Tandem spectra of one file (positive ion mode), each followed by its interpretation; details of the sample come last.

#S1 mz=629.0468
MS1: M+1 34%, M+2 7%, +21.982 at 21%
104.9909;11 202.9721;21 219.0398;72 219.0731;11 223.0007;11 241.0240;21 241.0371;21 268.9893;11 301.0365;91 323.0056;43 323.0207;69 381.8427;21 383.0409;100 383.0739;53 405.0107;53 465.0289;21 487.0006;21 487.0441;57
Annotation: Candidate ion formulas, none certain: C17H27O21P2+, score 0.37. Elutes at 5.4 min.

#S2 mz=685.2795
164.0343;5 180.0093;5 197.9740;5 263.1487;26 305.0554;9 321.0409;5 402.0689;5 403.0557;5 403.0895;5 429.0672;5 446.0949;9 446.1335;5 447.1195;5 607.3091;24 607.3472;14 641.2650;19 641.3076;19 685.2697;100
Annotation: No annotation. The spectrum may be mixed. Elutes at 5.9 min.

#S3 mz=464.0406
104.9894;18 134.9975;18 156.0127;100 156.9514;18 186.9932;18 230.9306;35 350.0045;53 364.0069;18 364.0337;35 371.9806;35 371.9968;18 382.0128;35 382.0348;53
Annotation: Candidate ion formulas, none certain: C15H18N3O10S2+, score 0.18. Elutes at 5.4 min.

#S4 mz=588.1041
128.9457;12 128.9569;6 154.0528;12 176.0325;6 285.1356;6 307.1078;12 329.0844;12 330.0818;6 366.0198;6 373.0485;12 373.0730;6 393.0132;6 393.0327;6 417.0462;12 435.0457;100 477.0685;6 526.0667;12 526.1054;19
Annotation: Candidate ion formulas, none certain: C20H30NO15S2+, score 0.35. Elutes at 5.6 min.

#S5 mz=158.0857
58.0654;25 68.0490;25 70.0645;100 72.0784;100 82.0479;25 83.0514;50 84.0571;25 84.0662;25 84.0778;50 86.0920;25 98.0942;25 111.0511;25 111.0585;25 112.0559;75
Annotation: No annotation. The spectrum may be mixed. Elutes at 6.0 min.

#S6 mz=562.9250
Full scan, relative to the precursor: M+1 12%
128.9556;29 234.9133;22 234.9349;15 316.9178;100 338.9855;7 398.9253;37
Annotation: Reads as inorganic or metal-containing ion. Estimated probability 0.80. Elutes at 5.4 min.

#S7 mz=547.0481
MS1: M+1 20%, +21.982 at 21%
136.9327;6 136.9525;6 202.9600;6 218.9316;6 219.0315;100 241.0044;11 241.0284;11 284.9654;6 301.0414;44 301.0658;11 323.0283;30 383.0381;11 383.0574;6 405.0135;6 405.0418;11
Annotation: Candidate ion formulas, none certain: C19H19N2O15S+, score 0.13. Elutes at 5.4 min.

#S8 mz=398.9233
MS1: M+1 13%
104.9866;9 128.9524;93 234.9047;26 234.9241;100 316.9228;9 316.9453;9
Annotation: Reads as inorganic or metal-containing ion. Estimated probability 0.65. Elutes at 5.5 min.

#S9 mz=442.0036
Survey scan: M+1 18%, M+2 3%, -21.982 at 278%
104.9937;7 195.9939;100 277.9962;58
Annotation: Candidate ion formulas, none certain: C14H13NNaO12S+, score 0.15. Elutes at 5.1 min.

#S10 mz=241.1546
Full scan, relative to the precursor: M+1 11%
58.0665;56(C3H8N+) 73.9999;11 84.0868;23 98.9675;11 114.0476;11 128.1031;23 128.1078;11(C7H14NO+) 196.0863;23 241.1524;100(C12H21N2O3+ (precursor))
Annotation: Composition C12H21N2O3+; not identified further. Class: Carboxylic acids and derivatives. A better scan would help confirm this. Estimated probability 0.98. Elutes at 5.7 min.
Chance of each structure for C12H21N2O3 [M]+: N,N-dimethyl-prolyl-proline, C[N+]1(C)CCCC1C(=O)N1CCCC1C(=O)O, p=29%; other, p=71%

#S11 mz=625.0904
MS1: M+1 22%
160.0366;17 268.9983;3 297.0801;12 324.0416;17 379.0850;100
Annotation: Candidate ion formulas, none certain: C21H26N2O18P+, score 0.15. Elutes at 5.1 min.

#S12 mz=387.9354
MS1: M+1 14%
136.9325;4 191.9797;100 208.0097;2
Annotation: Reads as inorganic or metal-containing ion. Estimated probability 0.65. Elutes at 5.0 min.

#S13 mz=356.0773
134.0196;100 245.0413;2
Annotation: Candidate ion formulas, none certain: C13H19NNaO7S+, score 0.36. Elutes at 5.6 min.

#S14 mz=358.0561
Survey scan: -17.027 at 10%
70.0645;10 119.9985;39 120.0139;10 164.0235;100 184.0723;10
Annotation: By mass alone: 70.0645 C4H8N+. Elutes at 5.9 min.

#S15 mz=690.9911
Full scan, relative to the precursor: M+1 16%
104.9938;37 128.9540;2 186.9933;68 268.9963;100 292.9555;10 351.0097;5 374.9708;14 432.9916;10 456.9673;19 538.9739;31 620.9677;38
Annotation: Candidate ion formulas, none certain: C15H21N2O25P2+, score 0.11. Elutes at 5.3 min.

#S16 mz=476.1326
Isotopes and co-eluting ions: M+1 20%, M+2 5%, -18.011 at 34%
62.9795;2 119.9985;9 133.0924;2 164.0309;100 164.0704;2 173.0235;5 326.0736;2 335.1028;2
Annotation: Not annotated. Elutes at 5.8 min.

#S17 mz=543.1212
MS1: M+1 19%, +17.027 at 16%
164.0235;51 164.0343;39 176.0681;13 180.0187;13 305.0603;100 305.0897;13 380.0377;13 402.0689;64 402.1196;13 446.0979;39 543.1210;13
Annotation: Candidate ion formulas, none certain: C18H28N2O15P+, score 0.11. Elutes at 5.9 min.

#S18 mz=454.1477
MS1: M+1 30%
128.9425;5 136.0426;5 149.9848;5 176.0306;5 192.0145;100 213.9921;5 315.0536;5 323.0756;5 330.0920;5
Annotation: Candidate ion formulas, none certain: C16H28N3O10S+, score 0.18. Elutes at 5.7 min.

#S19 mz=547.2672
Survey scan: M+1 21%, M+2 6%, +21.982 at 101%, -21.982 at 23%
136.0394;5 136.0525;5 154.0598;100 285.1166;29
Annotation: Candidate ion formulas, none certain: C29H40KN4O4+, score 0.60. The first would be C29H40N4O4 as [M+K]+. Assuming C29H40KN4O4+: peaks explained: 154.0598 C6H8N3O2+, 136.0525 C6H11KN+, 136.0394 C7H6NO2+. Elutes at 5.6 min.

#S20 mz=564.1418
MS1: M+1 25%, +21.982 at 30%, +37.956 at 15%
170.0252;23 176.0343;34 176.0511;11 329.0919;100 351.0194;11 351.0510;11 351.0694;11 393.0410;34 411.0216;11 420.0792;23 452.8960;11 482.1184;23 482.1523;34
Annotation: Unknown. Elutes at 5.7 min.

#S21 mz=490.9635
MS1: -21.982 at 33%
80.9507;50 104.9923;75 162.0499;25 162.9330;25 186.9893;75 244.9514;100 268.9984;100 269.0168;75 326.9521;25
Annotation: Reads as salt cluster ion (C10H15O10ClNa7+). Estimated probability 0.83. Elutes at 5.4 min.

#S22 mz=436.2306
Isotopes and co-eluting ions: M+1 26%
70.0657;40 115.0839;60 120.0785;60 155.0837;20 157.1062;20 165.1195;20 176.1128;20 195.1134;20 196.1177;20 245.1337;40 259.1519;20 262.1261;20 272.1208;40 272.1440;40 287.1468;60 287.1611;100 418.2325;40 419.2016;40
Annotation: Mass differences fit NH3 to 419.2016. By mass alone: 70.0657 C4H8N+. Often a marker: 70.0657 (proline immonium); isomers are possible. Elutes at 5.9 min.

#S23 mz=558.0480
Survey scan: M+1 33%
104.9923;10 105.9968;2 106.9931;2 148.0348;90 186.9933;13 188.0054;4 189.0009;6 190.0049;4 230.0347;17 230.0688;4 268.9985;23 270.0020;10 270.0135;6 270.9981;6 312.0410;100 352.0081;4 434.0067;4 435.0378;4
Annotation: Candidate ion formulas, none certain: C14H23N3NaO15P2+, score 0.15. Elutes at 5.2 min.

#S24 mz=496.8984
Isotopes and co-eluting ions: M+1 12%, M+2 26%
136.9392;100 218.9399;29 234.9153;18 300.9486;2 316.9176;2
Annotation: Reads as inorganic or metal-containing ion. Estimated probability 0.80. Elutes at 5.0 min.

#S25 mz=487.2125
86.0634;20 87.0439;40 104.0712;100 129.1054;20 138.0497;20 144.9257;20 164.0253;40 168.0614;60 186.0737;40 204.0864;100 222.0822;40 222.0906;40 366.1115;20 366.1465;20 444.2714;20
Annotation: By mass alone: 104.0712 C4H10NO2+, 87.0439 C4H7O2+. The spectrum may be mixed. Elutes at 6.0 min.

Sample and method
Organism: Homo sapiens
Instrument: ABI Sciex 6600 TripleTOF
Material: Cultured cells
Strain: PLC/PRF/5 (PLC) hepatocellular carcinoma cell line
Genotype: circLARP2 knockout
This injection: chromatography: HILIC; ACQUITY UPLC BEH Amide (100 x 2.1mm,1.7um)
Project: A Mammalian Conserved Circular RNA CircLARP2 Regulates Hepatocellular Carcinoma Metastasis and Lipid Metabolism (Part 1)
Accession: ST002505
